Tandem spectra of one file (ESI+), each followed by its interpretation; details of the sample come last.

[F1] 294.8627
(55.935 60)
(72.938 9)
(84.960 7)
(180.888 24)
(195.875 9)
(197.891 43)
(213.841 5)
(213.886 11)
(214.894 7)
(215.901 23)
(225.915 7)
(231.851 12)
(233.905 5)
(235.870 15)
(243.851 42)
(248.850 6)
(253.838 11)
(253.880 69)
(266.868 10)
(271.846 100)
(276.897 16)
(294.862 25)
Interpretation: Likely inorganic or metal-containing ion. Estimated probability 0.80. Retention time: 745 s.

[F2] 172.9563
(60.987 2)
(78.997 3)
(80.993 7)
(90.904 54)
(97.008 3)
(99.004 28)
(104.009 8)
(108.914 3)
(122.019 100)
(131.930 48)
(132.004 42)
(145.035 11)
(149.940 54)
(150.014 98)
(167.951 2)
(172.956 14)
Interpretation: Likely inorganic or metal-containing ion. A better scan would help confirm this. Estimated probability 0.78. Retention time: 735 s.

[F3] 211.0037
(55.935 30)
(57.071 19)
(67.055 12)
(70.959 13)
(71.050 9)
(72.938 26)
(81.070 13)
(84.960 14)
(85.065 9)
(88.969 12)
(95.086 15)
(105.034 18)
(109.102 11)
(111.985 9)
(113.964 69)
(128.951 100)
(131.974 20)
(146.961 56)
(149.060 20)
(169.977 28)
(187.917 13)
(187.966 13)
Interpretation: Likely inorganic or metal-containing ion. Estimated probability 0.80. Retention time: 741 s.

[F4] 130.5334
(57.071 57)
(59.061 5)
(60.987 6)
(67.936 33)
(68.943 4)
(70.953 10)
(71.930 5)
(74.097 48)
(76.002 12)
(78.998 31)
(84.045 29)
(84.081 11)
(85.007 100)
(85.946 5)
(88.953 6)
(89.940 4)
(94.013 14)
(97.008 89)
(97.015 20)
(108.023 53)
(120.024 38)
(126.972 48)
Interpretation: Likely inorganic or metal-containing ion. A better scan would help confirm this. Estimated probability 0.78. Retention time: 733 s.

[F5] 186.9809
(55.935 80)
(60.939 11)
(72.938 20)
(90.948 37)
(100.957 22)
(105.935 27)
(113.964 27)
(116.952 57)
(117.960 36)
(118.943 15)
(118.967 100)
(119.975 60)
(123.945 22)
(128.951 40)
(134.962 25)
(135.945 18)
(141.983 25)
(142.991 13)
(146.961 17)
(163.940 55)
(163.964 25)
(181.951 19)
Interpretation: Likely inorganic or metal-containing ion. Estimated probability 0.80. Retention time: 738 s.

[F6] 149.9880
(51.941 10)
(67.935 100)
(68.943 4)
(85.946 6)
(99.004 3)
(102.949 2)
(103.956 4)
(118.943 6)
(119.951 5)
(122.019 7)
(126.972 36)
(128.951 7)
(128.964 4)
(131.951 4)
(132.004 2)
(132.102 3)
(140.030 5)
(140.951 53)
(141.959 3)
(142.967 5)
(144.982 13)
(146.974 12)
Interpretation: Likely inorganic or metal-containing ion. Estimated probability 0.80. Retention time: 735 s.

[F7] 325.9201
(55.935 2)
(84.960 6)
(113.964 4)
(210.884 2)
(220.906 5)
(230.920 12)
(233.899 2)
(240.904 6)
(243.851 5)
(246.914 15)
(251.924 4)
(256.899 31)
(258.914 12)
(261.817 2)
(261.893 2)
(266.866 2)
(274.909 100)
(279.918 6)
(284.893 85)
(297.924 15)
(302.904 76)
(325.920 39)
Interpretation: Likely inorganic or metal-containing ion. Estimated probability 0.80. Retention time: 738 s.

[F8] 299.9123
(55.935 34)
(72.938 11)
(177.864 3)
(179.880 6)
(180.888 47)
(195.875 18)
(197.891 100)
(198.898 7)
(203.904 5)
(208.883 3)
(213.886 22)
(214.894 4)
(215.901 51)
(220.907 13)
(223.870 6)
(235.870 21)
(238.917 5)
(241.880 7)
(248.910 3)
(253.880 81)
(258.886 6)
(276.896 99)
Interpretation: Likely inorganic or metal-containing ion. Estimated probability 0.80. Retention time: 746 s.

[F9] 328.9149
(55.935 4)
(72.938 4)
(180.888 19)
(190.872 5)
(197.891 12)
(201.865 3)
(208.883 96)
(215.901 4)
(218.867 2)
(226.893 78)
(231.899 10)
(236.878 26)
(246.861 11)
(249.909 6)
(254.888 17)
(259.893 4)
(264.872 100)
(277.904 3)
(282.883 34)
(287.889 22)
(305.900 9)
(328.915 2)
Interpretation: Likely inorganic or metal-containing ion. Estimated probability 0.80. Retention time: 744 s.

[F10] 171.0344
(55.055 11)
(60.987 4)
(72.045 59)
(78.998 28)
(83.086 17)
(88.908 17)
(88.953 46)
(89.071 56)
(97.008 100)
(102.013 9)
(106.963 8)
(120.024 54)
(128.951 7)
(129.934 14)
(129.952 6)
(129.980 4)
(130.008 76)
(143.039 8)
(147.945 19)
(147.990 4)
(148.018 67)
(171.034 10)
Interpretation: Fragments with one fitting formula: 55.055 C4H7+. Retention time: 737 s.

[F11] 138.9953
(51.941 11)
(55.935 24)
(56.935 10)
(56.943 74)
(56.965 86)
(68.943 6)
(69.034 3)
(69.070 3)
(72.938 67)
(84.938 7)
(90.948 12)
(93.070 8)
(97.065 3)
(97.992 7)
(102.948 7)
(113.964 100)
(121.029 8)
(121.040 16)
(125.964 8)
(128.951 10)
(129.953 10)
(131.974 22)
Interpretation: Likely inorganic or metal-containing ion. Estimated probability 0.80. Retention time: 745 s.

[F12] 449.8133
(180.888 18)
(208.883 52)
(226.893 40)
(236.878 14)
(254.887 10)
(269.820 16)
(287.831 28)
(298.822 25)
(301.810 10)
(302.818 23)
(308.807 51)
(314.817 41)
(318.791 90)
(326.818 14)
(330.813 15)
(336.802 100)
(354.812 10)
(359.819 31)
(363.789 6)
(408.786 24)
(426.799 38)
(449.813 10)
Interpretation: Likely inorganic or metal-containing ion. Estimated probability 0.80. Retention time: 742 s.

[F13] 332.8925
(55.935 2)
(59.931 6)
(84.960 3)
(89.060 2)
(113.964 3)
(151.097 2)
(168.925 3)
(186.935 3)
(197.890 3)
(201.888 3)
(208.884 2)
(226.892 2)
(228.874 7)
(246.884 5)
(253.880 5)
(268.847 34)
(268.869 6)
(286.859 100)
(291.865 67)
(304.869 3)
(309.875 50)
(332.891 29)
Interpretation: Likely inorganic or metal-containing ion. Estimated probability 0.80. Retention time: 736 s.

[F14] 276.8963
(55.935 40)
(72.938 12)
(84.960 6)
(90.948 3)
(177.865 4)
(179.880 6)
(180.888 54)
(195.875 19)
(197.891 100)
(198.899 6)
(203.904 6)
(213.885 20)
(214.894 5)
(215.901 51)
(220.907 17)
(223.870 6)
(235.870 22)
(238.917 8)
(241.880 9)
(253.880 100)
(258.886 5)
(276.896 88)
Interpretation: Likely inorganic or metal-containing ion. Estimated probability 0.80. Retention time: 742 s.

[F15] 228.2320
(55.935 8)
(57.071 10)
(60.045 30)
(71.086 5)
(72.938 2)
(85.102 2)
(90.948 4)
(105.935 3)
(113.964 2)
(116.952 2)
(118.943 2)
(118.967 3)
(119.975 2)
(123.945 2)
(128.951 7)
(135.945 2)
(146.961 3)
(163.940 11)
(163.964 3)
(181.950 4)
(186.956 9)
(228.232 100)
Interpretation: Peaks explained: 85.102 C6H13+, 71.086 C5H11+, 60.045 C2H6NO+, 57.071 C4H9+. Ion C14H30NO+, likely [M+H]+ of C14H29NO; structure open. Retention time: 737 s.

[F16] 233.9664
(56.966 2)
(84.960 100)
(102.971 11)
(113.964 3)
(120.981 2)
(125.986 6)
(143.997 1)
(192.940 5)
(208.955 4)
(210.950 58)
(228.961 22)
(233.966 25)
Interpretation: Likely inorganic or metal-containing ion. Estimated probability 0.80. Retention time: 733 s.

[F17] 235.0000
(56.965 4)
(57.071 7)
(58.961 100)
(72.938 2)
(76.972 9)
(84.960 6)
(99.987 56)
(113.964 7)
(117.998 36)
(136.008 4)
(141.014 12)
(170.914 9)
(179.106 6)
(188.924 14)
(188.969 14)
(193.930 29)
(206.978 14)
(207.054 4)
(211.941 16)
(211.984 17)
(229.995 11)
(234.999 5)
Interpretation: Likely inorganic or metal-containing ion. Estimated probability 0.80. Retention time: 735 s.

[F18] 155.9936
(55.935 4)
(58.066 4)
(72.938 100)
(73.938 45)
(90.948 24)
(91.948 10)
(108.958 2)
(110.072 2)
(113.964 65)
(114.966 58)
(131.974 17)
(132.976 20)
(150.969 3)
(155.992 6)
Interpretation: Likely inorganic or metal-containing ion. Estimated probability 0.80. Retention time: 748 s.

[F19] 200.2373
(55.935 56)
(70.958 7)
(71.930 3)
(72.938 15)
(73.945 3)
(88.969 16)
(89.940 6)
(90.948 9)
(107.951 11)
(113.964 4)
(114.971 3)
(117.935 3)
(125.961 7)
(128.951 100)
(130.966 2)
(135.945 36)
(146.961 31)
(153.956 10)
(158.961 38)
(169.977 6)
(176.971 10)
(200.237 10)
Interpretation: Ion formula probably C13H30N+. This spectrum alone may not be enough to confirm it. Much of the strong signal is not assigned to this ion. Retention time: 746 s.

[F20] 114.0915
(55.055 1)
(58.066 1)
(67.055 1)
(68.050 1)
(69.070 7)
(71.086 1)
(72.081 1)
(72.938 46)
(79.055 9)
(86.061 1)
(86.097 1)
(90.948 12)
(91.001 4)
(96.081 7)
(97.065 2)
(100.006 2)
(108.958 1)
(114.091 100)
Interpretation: Mass differences fit H2O to 96.081, H2O + NH3 to 79.055, CH3NO to 69.070. Ion C6H12NO+, likely [M+H]+ of C6H11NO; structure open. Retention time: 736 s.

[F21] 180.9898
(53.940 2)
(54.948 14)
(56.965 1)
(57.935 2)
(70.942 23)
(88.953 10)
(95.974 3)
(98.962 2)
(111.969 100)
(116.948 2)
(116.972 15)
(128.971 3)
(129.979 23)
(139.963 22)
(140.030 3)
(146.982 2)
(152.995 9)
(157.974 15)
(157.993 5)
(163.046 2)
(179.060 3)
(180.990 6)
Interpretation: Likely inorganic or metal-containing ion. Estimated probability 0.80. Retention time: 743 s.

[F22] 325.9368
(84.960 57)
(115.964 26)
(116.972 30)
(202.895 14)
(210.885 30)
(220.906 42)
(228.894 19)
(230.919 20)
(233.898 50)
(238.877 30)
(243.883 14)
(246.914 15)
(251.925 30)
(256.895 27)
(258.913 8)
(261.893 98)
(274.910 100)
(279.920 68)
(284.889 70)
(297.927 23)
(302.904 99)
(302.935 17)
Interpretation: Likely inorganic or metal-containing ion. Estimated probability 0.65. Retention time: 733 s.

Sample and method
MS platform: Q Exactive
Method: polar C18, positive mode, Q Exactive
Run type: blank
Dataset: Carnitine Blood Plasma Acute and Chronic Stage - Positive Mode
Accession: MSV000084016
